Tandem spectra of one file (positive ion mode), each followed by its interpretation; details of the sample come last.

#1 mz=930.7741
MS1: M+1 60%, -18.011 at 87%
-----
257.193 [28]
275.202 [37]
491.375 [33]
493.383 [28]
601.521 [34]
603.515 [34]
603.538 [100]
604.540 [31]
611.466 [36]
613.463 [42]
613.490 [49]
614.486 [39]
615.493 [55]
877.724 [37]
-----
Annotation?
Best ion formula, uncertain: C57H104NO8+. This scan alone may not settle the call. RT = 6.4 min Collision energy 20.

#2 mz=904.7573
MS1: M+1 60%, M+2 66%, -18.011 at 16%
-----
277.217 [31] = C18H29O2+
467.370 [36]
491.372 [100] = C30H51O5+
492.379 [21] = C30H52O5+•
575.512 [26]
576.500 [16] = C36H66NO4+
577.518 [53] = C37H69O4+
589.480 [56] = C37H65O5+
613.475 [18]
615.499 [76] = C39H67O5+
615.542 [12]
747.610 [35] = C46H83O7+
871.742 [24]
872.727 [15]
-----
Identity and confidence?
Best ion formula, uncertain: C55H102NO8+. This scan alone may not settle the call. Confidence 0.72. RT = 6.4 min Collision energy 20.

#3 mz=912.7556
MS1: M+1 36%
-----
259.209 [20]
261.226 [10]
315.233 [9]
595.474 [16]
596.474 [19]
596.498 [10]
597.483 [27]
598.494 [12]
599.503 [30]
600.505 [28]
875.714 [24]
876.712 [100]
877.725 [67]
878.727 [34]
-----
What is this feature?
The ion is C57H100NO7+. Class: Glycerolipids. What was isolated is the M+2 isotope of that ion. Confidence 0.92. RT = 6.5 min Collision energy 20.

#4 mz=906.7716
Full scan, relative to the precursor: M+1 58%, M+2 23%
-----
277.217 [34] = C18H29O2+
491.372 [58] = C30H51O5+
491.391 [25] = C34H51O2+
492.376 [41] = C37H48+•
577.494 [21]
577.522 [85] = C37H69O4+
578.527 [36]
589.483 [90] = C37H65O5+
590.497 [18] = C33H68NO7+
615.502 [100]
616.506 [63] = C39H68O5+•
747.612 [40] = C46H83O7+
871.743 [25] = C55H99O7+
872.749 [25] = C55H100O7+•
-----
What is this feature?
The ion is C55H104NO8+. Class: Glycerolipids. Confidence 0.97. RT = 6.5 min Collision energy 20.

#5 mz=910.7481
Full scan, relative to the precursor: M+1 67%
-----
241.194 [8] = C18H25+
259.208 [24]
315.235 [8]
593.457 [6] = C39H61O4+
595.470 [30] = C39H63O4+
596.479 [15] = C39H64O4+•
597.464 [9]
597.487 [22] = C39H65O4+
598.476 [7]
599.502 [28] = C39H67O4+
600.505 [9]
875.708 [100] = C57H95O6+
876.712 [64] = C56H94NO6+
877.720 [36] = C56H95NO6+•
-----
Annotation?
Best ion formula, uncertain: C57H100NO7+. Confidence 0.78. RT = 6.5 min Collision energy 20.

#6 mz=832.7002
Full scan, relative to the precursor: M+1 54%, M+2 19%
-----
135.109 [4]
135.119 [4]
147.119 [5]
161.134 [8]
239.242 [4]
397.383 [100] = C29H49+
398.375 [10]
398.394 [15]
399.392 [10]
401.282 [4] = C29H37O+
815.658 [3]
-----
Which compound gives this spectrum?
Tentatively Sitoindoside I, CCCCCCCCCCCCCCCC(=O)OCC1OC(OC2CCC3(C)C(=CCC4C3CCC3(C)C(C(C)CCC(CC)C(C)C)CCC43)C2)C(O)C(O)C1O or a related isomer (C51H90O7, [M+NH4]+). Class: Steroids and steroid derivatives. This scan alone may not settle the call. Confidence 0.50. RT = 6.5 min Collision energy 20.
Ranked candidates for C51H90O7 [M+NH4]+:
Sitoindoside I, CCCCCCCCCCCCCCCC(=O)OCC1OC(OC2CCC3(C)C(=CCC4C3CCC3(C)C(C(C)CCC(CC)C(C)C)CCC43)C2)C(O)C(O)C1O 50%
CCCCCCCCCCCCCCCC(=O)OCC1OC(O)C(O)C(OC2CCC3(C)C(=CCC4C3CCC3(C)C(C(C)CCC(CC)C(C)C)CCC43)C2)C1O 9%
something else 41%

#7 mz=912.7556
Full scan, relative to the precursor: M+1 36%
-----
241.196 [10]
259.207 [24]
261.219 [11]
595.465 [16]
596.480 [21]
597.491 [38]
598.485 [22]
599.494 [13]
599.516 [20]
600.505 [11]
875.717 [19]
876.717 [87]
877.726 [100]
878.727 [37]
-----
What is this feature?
The ion is C57H100NO7+. What was isolated is the M+2 isotope of that ion. Confidence 0.92. RT = 6.5 min Collision energy 20.

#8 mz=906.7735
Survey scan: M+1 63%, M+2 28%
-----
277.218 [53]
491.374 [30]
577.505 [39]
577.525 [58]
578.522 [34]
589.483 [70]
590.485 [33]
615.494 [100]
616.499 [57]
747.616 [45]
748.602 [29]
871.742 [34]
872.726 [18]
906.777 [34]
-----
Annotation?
The ion is C55H104NO8+. This scan alone may not settle the call. RT = 6.5 min Collision energy 20.

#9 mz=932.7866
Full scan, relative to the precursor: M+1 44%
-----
277.219 [43]
491.372 [100] = C30H51O5+
492.378 [62] = C30H52O5+•
493.390 [61] = C30H53O5+
494.391 [44] = C37H50+•
601.518 [48] = C39H69O4+
602.522 [74]
603.535 [88] = C39H71O4+
604.540 [60] = C39H72O4+•
615.481 [76] = C35H67O8+
615.508 [94]
616.510 [70] = C39H68O5+•
617.504 [38] = C38H67NO5+•
932.790 [37] = C57H106NO8+ precursor
-----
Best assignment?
Best ion formula, uncertain: C57H106NO8+. This scan alone may not settle the call. Confidence 0.90. RT = 6.5 min Collision energy 20.

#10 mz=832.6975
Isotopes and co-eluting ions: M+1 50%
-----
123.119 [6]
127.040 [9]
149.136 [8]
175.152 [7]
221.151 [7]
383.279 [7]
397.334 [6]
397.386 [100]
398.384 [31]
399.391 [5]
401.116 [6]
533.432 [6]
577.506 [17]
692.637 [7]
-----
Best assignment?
The ion is C51H94NO7+. This scan alone may not settle the call. RT = 6.5 min Collision energy 20.

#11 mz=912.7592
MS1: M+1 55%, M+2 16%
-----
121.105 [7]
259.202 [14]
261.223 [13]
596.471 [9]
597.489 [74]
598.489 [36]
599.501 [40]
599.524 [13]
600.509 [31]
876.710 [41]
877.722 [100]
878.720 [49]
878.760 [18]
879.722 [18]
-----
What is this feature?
The ion is C57H102NO7+. This scan alone may not settle the call. RT = 6.5 min Collision energy 20.

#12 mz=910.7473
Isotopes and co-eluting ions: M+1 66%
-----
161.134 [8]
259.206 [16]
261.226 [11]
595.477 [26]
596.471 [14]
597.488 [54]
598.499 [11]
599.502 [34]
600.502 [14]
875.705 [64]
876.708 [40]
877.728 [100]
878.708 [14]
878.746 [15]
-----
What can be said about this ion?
The ion is C57H100NO7+. RT = 6.5 min Collision energy 20.

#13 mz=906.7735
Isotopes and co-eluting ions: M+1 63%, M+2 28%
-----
179.139 [23]
277.217 [38] = C18H29O2+
491.374 [41] = C30H51O5+
577.521 [100] = C37H69O4+
578.523 [36]
589.474 [53] = C36H63NO5+•
589.496 [19]
590.490 [16] = C37H66O5+•
597.485 [16]
613.483 [23]
615.499 [92]
616.502 [52]
747.616 [18] = C46H83O7+
871.743 [25] = C55H99O7+
-----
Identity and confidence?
Best ion formula, uncertain: C55H104NO8+. Class: Glycerolipids. Confidence 0.88. RT = 6.5 min Collision energy 20.

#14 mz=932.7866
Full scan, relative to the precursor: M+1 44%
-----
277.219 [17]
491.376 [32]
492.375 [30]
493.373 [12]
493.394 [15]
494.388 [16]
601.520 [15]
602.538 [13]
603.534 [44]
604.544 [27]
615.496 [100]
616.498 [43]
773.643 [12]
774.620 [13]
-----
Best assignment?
The ion is C57H104NO8+. Class: Glycerolipids. What was isolated is the M+2 isotope of that ion. Confidence 0.93. RT = 6.5 min Collision energy 20.

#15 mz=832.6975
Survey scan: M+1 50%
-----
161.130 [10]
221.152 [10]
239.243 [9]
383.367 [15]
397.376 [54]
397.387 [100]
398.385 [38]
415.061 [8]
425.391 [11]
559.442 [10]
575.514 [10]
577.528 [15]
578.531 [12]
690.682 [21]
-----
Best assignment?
The ion is C51H94NO7+. This scan alone may not settle the call. Much of the strong signal is not assigned to this ion. RT = 6.5 min Collision energy 20.

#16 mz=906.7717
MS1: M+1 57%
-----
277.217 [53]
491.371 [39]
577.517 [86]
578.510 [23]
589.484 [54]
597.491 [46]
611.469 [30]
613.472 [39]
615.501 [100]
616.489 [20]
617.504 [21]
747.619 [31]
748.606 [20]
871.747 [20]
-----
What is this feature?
Best ion formula, uncertain: C55H104NO8+. RT = 6.5 min Collision energy 20.

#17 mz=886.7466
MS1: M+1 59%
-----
261.222 [24] = C18H29O+
276.193 [8]
572.474 [9]
573.487 [54] = C37H65O4+
574.510 [20]
575.486 [12] = C33H67O7+
575.516 [12]
595.485 [20]
597.484 [48]
598.479 [30]
598.504 [11] = C35H68NO6+
851.712 [100] = C55H95O6+
852.715 [52] = C55H96O6+•
853.718 [24]
-----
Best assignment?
Best ion formula, uncertain: C55H100NO7+. RT = 6.5 min Collision energy 20.

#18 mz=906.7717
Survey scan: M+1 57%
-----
277.217 [58] = C18H29O2+
577.520 [100] = C37H69O4+
578.529 [35]
579.535 [33] = C37H71O4+
589.481 [49] = C37H65O5+
597.471 [35] = C35H65O7+
597.496 [74]
598.494 [35]
599.498 [35]
611.459 [80]
613.487 [66]
615.501 [93]
616.507 [37]
617.511 [38] = C39H69O5+
-----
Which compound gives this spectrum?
Best ion formula, uncertain: C55H104NO8+. This scan alone may not settle the call. Confidence 0.76. RT = 6.5 min Collision energy 20.

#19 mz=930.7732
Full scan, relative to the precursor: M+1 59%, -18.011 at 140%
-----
277.218 [31] = C18H29O2+
491.372 [44] = C30H51O5+
492.372 [15]
493.390 [19] = C30H53O5+
601.515 [26]
603.538 [77] = C39H71O4+
604.544 [18]
611.469 [18]
615.500 [100] = C39H67O5+
616.501 [21]
633.520 [12]
773.635 [33]
774.634 [15] = C48H86O7+•
897.750 [35]
-----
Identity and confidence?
Best ion formula, uncertain: C57H104NO8+. RT = 6.5 min Collision energy 20.

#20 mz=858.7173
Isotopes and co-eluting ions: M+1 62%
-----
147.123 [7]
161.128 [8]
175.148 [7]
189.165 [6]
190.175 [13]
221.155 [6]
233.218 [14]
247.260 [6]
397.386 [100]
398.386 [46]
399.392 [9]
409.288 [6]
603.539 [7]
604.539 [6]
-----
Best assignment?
Best ion formula, uncertain: C53H96NO7+. This scan alone may not settle the call. RT = 6.5 min Collision energy 20.

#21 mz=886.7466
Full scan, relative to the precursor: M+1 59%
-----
133.102 [20] = C10H13+
261.217 [18]
571.470 [19] = C37H63O4+
573.485 [33] = C37H65O4+
573.524 [13] = C38H69O3+
574.491 [13]
575.499 [19]
595.462 [21]
595.484 [14] = C35H65NO6+•
597.487 [37] = C39H65O4+
598.482 [12] = C38H64NO4+
851.711 [100] = C55H95O6+
852.714 [39]
853.706 [11]
-----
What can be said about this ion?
Best ion formula, uncertain: C55H100NO7+. RT = 6.5 min Collision energy 20.

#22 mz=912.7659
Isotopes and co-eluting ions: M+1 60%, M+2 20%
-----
121.103 [5]
161.135 [7]
261.217 [9]
263.242 [5]
337.280 [7]
595.485 [6]
597.491 [68] = C39H65O4+
598.490 [25]
599.501 [43] = C39H67O4+
600.509 [19] = C39H68O4+•
601.521 [6] = C39H69O4+
877.728 [100] = C57H97O6+
878.734 [72] = C57H98O6+•
879.738 [18]
-----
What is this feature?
Best ion formula, uncertain: C57H102NO7+. RT = 6.6 min Collision energy 20.

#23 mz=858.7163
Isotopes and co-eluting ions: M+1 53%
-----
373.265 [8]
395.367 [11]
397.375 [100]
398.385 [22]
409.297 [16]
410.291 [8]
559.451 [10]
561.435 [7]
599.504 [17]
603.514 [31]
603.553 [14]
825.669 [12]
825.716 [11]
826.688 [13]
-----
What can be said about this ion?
Best ion formula, uncertain: C53H96NO7+. Much of the strong signal is not assigned to this ion. RT = 6.6 min Collision energy 20.

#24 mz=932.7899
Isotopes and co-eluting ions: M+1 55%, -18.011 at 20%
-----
277.218 [20]
491.355 [13]
491.380 [12]
603.534 [71] = C39H71O4+
604.536 [27]
613.476 [12]
615.497 [100] = C39H67O5+
616.501 [43]
617.509 [28]
773.629 [32] = C48H85O7+
774.631 [16]
897.719 [15]
897.765 [22]
898.743 [12]
-----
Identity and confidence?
C57H106NO8+; most likely C57H102O8 as [M+NH4]+. No structure assigned. Class: Glycerolipids. This scan alone may not settle the call. Confidence 0.90. RT = 6.6 min Collision energy 20.

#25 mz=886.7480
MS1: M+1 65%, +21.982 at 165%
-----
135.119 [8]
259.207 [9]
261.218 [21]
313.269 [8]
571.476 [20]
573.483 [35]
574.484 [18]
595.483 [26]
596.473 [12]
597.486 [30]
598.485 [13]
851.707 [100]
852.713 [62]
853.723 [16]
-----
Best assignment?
Best ion formula, uncertain: C55H100NO7+. This scan alone may not settle the call. RT = 6.6 min Collision energy 20.

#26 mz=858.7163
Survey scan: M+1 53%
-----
163.139 [19]
175.152 [13]
177.173 [18]
203.148 [15]
397.381 [100] = C29H49+
397.403 [13] = C26H53O2+
398.389 [58] = C29H50+•
409.291 [46] = C31H37+
559.434 [30] = C35H59O5+
560.432 [17] = C34H58NO5+
561.459 [16]
602.529 [15] = C39H70O4+•
603.529 [18]
825.710 [20]
-----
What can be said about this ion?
Likely Sitoindoside II, CCCCCCCCC=CCCCCCCCC(=O)OCC1OC(OC2CCC3(C)C(=CCC4C3CCC3(C)C(C(C)CCC(CC)C(C)C)CCC43)C2)C(O)C(O)C1O or a close isomer (C53H92O7, [M+NH4]+). Confidence 0.76. RT = 6.6 min Collision energy 20.
Ranked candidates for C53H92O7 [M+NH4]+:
Sitoindoside II, CCCCCCCCC=CCCCCCCCC(=O)OCC1OC(OC2CCC3(C)C(=CCC4C3CCC3(C)C(C(C)CCC(CC)C(C)C)CCC43)C2)C(O)C(O)C1O 37%
CCCCCCCCCCCCCCCCCCC(=O)OCC1OC(OC2CCC3(C)C(=CCC4C3CCC3(C)C(C(C)C=CC(C)C(C)C)CCC43)C2)C(O)C(O)C1O 4%
something else 59%

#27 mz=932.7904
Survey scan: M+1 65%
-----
277.214 [36]
491.377 [23] = C33H49NO2+•
601.508 [30] = C38H67NO4+•
603.535 [95] = C39H71O4+
604.538 [35]
613.479 [33]
614.494 [24] = C39H66O5+•
615.496 [100] = C39H67O5+
616.502 [38]
617.513 [52] = C39H69O5+
773.636 [40]
774.627 [23] = C47H84NO7+
897.725 [22]
898.755 [25] = C56H100NO7+
-----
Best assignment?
Best ion formula, uncertain: C57H106NO8+. Class: Glycerolipids. Confidence 0.86. RT = 6.6 min Collision energy 20.

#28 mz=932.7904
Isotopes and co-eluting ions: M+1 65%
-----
277.218 [37]
603.532 [100] = C39H71O4+
604.534 [46]
613.484 [78]
614.491 [34] = C39H66O5+•
615.496 [96] = C39H67O5+
616.505 [38] = C39H68O5+•
617.515 [59] = C39H69O5+
618.522 [20] = C39H70O5+•
773.624 [37]
774.635 [22] = C48H86O7+•
897.758 [46] = C57H101O7+
898.756 [27]
932.777 [29]
-----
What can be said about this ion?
C57H106NO8+; most likely C57H102O8 as [M+NH4]+. No structure assigned. Class: Glycerolipids. Confidence 0.92. RT = 6.6 min Collision energy 20.

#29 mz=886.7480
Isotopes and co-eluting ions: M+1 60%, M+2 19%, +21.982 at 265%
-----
243.213 [8]
259.208 [12]
261.220 [15]
571.473 [16] = C37H63O4+
572.473 [12]
573.485 [28] = C37H65O4+
574.500 [10]
595.474 [32]
596.470 [11]
597.460 [9]
597.490 [12] = C39H65O4+
851.711 [100] = C55H95O6+
852.718 [57] = C55H96O6+•
853.721 [25]
-----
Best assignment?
Best ion formula, uncertain: C55H100NO7+. RT = 6.6 min Collision energy 20.

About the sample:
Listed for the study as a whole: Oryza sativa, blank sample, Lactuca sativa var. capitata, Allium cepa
Mass spectrometer: Waters Xevo G2 Q-Tof
Sample metadata: cultivar: Masshokutou; organism: Glycine max; tissue: seed; bio material: MAFF:JP27603; biomaterial provider: NARO Genebank
Project: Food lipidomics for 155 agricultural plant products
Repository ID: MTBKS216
